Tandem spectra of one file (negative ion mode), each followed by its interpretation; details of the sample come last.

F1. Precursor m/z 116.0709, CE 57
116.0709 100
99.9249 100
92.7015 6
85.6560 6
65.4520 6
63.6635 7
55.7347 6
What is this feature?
Ion formula C5H10NO2-; adduct and structure open. A better scan would help confirm this. Eluted at 1.3 min.

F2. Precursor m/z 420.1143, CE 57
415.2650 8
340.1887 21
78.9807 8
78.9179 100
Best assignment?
Tentative composition C17H23BrN7O-. A better scan would help confirm this. Eluted at 1.3 min.

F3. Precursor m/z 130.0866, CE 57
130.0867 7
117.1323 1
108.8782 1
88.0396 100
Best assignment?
C6H12NO2-; most likely C6H13NO2 as [M-H]-. No structure assigned. The spectrum may be mixed. Eluted at 1.3 min.

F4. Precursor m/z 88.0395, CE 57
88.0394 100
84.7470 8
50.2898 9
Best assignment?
Tentative composition C3H6NO2-. May be an in-source fragment. Eluted at 1.4 min.

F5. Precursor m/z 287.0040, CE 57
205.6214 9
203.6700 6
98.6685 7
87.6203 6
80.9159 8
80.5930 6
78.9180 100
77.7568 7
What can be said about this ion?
Tentatively Propallylonal, C=C(Br)CC1(C(C)C)C(=O)NC(=O)NC1=O (C10H13BrN2O3, [M-H]-). A better scan would help confirm this. Eluted at 1.3 min.
Candidates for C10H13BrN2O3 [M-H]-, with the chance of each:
  61% Propallylonal, C=C(Br)CC1(C(C)C)C(=O)NC(=O)NC1=O
  39% something else

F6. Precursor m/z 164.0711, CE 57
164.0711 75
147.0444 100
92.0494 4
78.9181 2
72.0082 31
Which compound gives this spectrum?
Fragment formulas: 147.0444 C9H7O2-, 72.0082 C2H2NO2-. Likely Phenylalanine, NC(Cc1ccccc1)C(=O)O (C9H11NO2, [M-H]-). Likely class: Carboxylic acids and derivatives. Eluted at 1.3 min.
Candidates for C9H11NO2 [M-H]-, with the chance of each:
  76% Phenylalanine, NC(Cc1ccccc1)C(=O)O
  24% something else

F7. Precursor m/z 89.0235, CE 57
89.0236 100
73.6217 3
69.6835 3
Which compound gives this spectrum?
Ion formula C3H5O3-; adduct and structure open. A better scan would help confirm this. Eluted at 1.3 min.

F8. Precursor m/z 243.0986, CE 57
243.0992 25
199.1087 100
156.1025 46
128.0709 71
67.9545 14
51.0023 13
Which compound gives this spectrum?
Fragment formulas: 199.1087 C9H15N2O3-, 128.0709 C6H10NO2-. Tentative composition C10H15N2O5-. Likely class: Carboxylic acids and derivatives. Eluted at 1.4 min.

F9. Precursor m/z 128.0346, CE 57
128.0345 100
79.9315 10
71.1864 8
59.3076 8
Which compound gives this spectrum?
Ion formula C5H6NO3-; adduct and structure open. A better scan would help confirm this. Eluted at 1.3 min.

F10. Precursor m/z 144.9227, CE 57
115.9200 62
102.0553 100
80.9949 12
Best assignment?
Likely inorganic or metal-containing ion. A better scan would help confirm this. The spectrum may be mixed. Eluted at 1.3 min.

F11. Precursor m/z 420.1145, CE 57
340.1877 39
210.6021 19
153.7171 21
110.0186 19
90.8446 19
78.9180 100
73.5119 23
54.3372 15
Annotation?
Tentative composition C17H23BrN7O-. A better scan would help confirm this. Eluted at 1.4 min.

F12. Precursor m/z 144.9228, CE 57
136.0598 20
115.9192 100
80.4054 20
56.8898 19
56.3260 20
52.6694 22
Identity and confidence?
Likely inorganic or metal-containing ion. A better scan would help confirm this. Eluted at 1.4 min.

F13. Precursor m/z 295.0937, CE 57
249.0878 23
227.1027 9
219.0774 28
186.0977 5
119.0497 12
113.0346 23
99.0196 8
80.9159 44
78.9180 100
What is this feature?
Fragments: 249.0878 C12H13N2O4-, 219.0774 C11H11N2O3-, 119.0497 C8H7O-, 113.0346 C4H5N2O2-. Tentative composition C13H15N2O6-. Eluted at 1.3 min.

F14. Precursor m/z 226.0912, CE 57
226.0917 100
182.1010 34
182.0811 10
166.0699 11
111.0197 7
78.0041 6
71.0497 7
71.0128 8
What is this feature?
Tentative composition C7H16NO7-. A better scan would help confirm this. Eluted at 1.3 min.

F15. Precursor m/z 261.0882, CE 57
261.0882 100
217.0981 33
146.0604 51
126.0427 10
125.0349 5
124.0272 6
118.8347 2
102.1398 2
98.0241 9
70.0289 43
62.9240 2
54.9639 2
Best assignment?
Peaks explained: 217.0981 C12H13N2O2-, 146.0604 C9H8NO-, 125.0349 C5H5N2O2-, 98.0241 C4H4NO2-, 70.0289 C3H4NO-. Tentatively O=C(O)CC1NC(=O)C(Cc2ccccc2)NC1=O or a related isomer (C13H14N2O4, [M-H]-). Eluted at 1.4 min.
Candidates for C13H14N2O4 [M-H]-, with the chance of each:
  67% O=C(O)CC1NC(=O)C(Cc2ccccc2)NC1=O
  5% 6-amino-3-benzyl-1,4-oxazocane-2,5,8-trione, NC1CC(=O)OC(=O)C(Cc2ccccc2)NC1=O
  28% something else

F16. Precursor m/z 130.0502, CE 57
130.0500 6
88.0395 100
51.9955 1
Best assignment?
Ion formula C5H8NO3-; adduct and structure open. A better scan would help confirm this. Eluted at 1.3 min.
Candidates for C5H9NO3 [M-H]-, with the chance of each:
  20% N-acetylalanine, CC(=O)NC(C)C(=O)O
  3% N-Acetyl-beta-alanine, CC(=O)NCCC(=O)O
  77% something else

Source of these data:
Instrument: Thermo Q Exactive HF hybrid Orbitrap
Sample: medium: Brain Heart Infusion; treatment: Rizatriptanbenzoate; run type: medium control; material: bacterial growth medium; dose: 20 µM; sample source: bacterial growth media
Title: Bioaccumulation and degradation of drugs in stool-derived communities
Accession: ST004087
